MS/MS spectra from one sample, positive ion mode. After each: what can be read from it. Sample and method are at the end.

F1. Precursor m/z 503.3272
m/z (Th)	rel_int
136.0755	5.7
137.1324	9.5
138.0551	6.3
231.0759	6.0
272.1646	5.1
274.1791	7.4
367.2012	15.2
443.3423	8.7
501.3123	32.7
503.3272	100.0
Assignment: Low-mass fragments fit 138.0551 C7H8NO2+, 137.1324 C10H17+, 136.0755 C8H10NO+. Often a marker: 136.0755 (tyrosine immonium); isomers are possible. Candidate ion formulas, none certain: C32H43N2O3+ (90% of fragment height). Retention 10.6 min.

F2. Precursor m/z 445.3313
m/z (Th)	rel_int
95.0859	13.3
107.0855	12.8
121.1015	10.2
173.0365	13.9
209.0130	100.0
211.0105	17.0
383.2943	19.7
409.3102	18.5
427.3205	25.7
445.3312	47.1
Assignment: Ion formula C28H45O4+; adduct and structure open. Retention 10.6 min.

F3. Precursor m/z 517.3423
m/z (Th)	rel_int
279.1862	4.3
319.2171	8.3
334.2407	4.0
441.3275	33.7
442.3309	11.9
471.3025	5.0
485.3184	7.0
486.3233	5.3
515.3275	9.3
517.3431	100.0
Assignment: Neutral losses: CH4O to 485.3184, C2H6O to 471.3025. Retention 10.7 min.

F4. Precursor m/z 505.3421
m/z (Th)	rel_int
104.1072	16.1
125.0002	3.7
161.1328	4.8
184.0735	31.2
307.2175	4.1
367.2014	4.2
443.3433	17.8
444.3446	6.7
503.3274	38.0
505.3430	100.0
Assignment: Low-mass fragments fit 161.1328 C12H17+, 104.1072 C5H14NO+. Often a marker: 104.1072 (choline); isomers are possible. Retention 10.7 min.

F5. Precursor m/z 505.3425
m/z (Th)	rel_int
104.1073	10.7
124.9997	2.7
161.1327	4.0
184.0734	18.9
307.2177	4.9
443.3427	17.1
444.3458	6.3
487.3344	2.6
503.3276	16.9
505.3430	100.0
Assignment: Low-mass fragments fit 161.1327 C12H17+, 104.1073 C5H14NO+. Often a marker: 104.1073 (choline); isomers are possible. Retention 10.7 min.

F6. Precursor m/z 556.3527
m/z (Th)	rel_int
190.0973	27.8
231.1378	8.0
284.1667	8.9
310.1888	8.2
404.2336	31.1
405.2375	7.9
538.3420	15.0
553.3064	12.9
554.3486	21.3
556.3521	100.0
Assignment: Neutral losses: H2O to 538.3420. Retention 10.7 min.

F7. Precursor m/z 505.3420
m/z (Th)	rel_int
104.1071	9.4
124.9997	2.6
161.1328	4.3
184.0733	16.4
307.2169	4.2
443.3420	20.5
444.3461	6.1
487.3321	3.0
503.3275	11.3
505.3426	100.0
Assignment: Neutral losses: H2O to 487.3321. Low-mass fragments fit 161.1328 C12H17+, 104.1071 C5H14NO+. Often a marker: 104.1071 (choline); isomers are possible. Retention 10.7 min.

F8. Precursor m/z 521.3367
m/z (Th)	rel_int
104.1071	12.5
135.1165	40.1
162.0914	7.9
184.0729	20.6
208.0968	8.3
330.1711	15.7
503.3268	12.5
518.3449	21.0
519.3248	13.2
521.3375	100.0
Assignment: Neutral losses: H2O to 503.3268. Low-mass fragments fit 104.1071 C5H14NO+. Often a marker: 104.1071 (choline); isomers are possible. Retention 10.9 min.

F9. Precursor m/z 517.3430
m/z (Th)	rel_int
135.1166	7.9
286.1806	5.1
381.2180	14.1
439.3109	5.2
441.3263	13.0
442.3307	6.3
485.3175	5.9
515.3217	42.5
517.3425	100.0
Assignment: Neutral losses: CH4O to 485.3175. Retention 10.9 min.

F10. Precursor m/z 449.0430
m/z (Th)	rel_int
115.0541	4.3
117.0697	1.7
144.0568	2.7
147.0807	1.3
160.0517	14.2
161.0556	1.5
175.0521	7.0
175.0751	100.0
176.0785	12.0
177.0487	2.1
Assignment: Candidate ion formulas, none certain: C11H18N2O15P+ (95% of fragment height). Retention 10.9 min.

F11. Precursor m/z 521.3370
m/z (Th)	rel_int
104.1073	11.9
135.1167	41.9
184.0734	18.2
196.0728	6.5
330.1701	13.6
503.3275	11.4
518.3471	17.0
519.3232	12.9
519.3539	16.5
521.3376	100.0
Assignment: Neutral losses: H2O to 503.3275. Low-mass fragments fit 104.1073 C5H14NO+. Often a marker: 104.1073 (choline); isomers are possible. Retention 11.0 min.

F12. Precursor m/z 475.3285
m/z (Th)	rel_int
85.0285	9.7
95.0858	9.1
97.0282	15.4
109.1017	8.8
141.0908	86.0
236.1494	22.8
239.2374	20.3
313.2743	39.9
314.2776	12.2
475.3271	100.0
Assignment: Low-mass fragments fit 141.0908 C8H13O2+, 109.1017 C8H13+, 97.0282 C5H5O2+, 95.0858 C7H11+, 85.0285 C4H5O2+. Retention 11.0 min.

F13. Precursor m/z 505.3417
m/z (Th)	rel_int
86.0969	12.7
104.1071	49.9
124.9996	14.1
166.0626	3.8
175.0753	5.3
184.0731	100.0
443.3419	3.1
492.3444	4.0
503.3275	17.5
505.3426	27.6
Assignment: Low-mass fragments fit 104.1071 C5H14NO+, 86.0969 C5H12N+. Often a marker: 104.1071 (choline); isomers are possible. Retention 11.0 min.

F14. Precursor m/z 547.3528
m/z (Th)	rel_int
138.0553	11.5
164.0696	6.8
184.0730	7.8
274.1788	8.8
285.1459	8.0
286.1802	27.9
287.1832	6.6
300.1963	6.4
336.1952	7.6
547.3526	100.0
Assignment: Low-mass fragments fit 138.0553 C7H8NO2+. Retention 11.0 min.

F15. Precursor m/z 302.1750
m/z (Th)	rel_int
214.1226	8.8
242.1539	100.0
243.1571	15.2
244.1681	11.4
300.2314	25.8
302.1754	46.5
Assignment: Likely formula C18H23NO3 ([M+H]+, ion C18H24NO3+). Confidence 0.83. Retention 11.0 min.
Assigned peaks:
- 214.1226 C14H16NO+
- 242.1539 C16H20NO+
- 302.1754 C18H24NO3+ precursor

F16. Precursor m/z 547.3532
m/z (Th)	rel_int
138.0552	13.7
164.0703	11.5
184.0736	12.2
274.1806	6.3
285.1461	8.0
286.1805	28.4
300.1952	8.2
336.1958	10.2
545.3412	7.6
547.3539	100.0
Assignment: Low-mass fragments fit 138.0552 C7H8NO2+. Candidate ion formulas, none certain: C34H47N2O4+ (86% of fragment height). Retention 11.0 min.

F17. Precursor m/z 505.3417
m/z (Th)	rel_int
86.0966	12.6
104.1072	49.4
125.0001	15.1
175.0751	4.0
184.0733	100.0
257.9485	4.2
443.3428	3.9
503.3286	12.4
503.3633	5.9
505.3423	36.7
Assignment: Low-mass fragments fit 104.1072 C5H14NO+, 86.0966 C5H12N+. Often a marker: 104.1072 (choline); isomers are possible. Retention 11.0 min.

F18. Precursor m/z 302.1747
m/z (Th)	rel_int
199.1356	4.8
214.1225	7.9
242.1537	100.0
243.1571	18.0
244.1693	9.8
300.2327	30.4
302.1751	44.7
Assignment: Likely formula C18H23NO3 ([M+H]+, ion C18H24NO3+). Confidence 0.83. Retention 11.0 min.
Assigned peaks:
- 214.1225 C14H16NO+
- 242.1537 C16H20NO+
- 244.1693 C16H22NO+
- 302.1751 C18H24NO3+ precursor

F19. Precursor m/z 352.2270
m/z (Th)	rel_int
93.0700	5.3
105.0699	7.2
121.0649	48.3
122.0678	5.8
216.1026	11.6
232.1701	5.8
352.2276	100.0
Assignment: Likely formula C23H29NO2 ([M+H]+, ion C23H30NO2+). Confidence 0.76. Retention 11.1 min.
Assigned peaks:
- 93.0700 C7H9+
- 105.0699 C8H9+
- 121.0649 C8H9O+
- 216.1026 C13H14NO2+
- 232.1701 C15H22NO+
- 352.2276 C23H30NO2+ precursor

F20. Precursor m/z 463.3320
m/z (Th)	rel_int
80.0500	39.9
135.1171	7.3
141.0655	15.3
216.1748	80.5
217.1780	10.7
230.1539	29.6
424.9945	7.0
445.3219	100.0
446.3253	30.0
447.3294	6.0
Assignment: Likely formula C30H42N2O2 ([M+H]+, ion C30H43N2O2+). Confidence 0.76. Retention 11.1 min.
Assigned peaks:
- 80.0500 C5H6N+
- 141.0655 C6H9N2O2+
- 216.1748 C15H22N+
- 230.1539 C15H20NO+
- 445.3219 C30H41N2O+
Ranked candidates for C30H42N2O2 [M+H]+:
- O=Cc1ccc(C(C2CCCC2)C2CC(C3CCC4CCC5(CCCC5)C4N3)C3(O)CN23)cc1 (0.10)
- other (0.90)

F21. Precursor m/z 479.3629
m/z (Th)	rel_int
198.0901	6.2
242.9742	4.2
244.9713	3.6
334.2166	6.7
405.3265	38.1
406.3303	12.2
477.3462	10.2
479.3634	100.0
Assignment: Tentative composition C31H47N2O2+. Confidence 0.51. Retention 11.1 min.
Assigned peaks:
- 334.2166 C23H28NO+
- 405.3265 C28H41N2+
- 479.3634 C31H47N2O2+ precursor

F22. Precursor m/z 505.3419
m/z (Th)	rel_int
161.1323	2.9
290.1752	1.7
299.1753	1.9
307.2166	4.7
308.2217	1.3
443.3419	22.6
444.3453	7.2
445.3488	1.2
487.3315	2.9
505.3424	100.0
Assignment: Tentative composition C32H45N2O3+. Confidence 0.65. Retention 11.2 min.
Assigned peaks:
- 161.1323 C12H17+
- 290.1752 C17H24NO3+
- 299.1753 C18H23N2O2+
- 307.2166 C21H27N2+
- 443.3419 C31H43N2+
- 487.3315 C32H43N2O2+
- 505.3424 C32H45N2O3+ precursor

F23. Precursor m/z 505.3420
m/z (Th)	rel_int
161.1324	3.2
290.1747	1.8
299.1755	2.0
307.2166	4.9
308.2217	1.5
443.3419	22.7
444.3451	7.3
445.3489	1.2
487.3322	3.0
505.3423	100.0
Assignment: Tentative composition C32H45N2O3+. Confidence 0.65. Retention 11.2 min.
Assigned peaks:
- 161.1324 C12H17+
- 290.1747 C17H24NO3+
- 299.1755 C18H23N2O2+
- 307.2166 C21H27N2+
- 443.3419 C31H43N2+
- 487.3322 C32H43N2O2+
- 505.3423 C32H45N2O3+ precursor

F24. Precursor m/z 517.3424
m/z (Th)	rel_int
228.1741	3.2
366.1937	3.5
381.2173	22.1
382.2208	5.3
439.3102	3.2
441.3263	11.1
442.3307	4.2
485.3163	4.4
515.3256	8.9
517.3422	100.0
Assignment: Neutral losses: CH4O to 485.3163. Candidate ion formulas, none certain: C33H45N2O3+ (87% of fragment height). Retention 11.2 min.

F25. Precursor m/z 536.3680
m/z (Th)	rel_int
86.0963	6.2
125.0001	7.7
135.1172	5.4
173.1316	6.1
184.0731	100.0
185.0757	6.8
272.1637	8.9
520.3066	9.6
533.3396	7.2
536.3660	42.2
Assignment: Likely formula C27H54NO7P ([M+H]+, ion C27H55NO7P+). A better scan would help confirm this. Confidence 0.86. Retention 11.3 min.
Assigned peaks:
- 86.0963 C5H12N+
- 125.0001 C2H6O4P+
- 173.1316 C13H17+
- 184.0731 C5H15NO4P+
- 272.1637 C17H22NO2+
- 536.3660 C27H55NO7P+ precursor
Ranked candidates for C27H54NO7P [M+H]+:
- CCCCCCC1CC1CCCCCCCCCC(=O)OCC(O)COP(=O)([O-])OCC[N+](C)(C)C (0.15)
- other (0.85)

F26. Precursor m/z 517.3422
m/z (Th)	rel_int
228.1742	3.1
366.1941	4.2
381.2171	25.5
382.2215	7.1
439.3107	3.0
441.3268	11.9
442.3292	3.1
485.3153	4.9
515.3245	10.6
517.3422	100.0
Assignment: Unassigned. Retention 11.3 min.

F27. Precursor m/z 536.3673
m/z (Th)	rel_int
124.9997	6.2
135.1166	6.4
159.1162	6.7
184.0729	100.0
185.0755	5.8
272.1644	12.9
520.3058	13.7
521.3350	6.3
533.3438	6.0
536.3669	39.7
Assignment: Likely formula C27H54NO7P ([M+H]+, ion C27H55NO7P+). A better scan would help confirm this. Confidence 0.77. Retention 11.3 min.
Assigned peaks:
- 124.9997 C2H6O4P+
- 159.1162 C12H15+
- 184.0729 C5H15NO4P+
- 272.1644 C17H22NO2+
- 536.3669 C27H55NO7P+ precursor
Ranked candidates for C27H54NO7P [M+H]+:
- CCCCCCC1CC1CCCCCCCCCC(=O)OCC(O)COP(=O)([O-])OCC[N+](C)(C)C (0.14)
- other (0.86)

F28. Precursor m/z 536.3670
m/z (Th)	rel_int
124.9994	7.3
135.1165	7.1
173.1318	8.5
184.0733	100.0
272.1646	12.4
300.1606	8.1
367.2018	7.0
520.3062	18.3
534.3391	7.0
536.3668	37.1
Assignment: Low-mass fragments fit 173.1318 C13H17+. Retention 11.3 min.

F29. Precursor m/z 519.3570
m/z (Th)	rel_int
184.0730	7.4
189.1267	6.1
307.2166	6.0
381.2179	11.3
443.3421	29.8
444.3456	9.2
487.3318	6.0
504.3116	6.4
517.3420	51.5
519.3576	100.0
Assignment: Neutral losses: CH4O to 487.3318. Candidate ion formulas, none certain: C33H47N2O3+ (79% of fragment height). Retention 11.3 min.

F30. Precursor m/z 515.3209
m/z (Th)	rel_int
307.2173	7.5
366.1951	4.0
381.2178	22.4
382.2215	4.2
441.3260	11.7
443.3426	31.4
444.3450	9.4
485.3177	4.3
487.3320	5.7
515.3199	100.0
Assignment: Unassigned. Retention 11.3 min.

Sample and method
Species: Dysidea (sponge)
Run details: material: frozen sponge tissue; setting: Solomon Islands; method: C18 reversed phase, positive ESI, Bruker ImpactII Qq-TOF; extract: dichloromethane-methanol (1:1)
Study: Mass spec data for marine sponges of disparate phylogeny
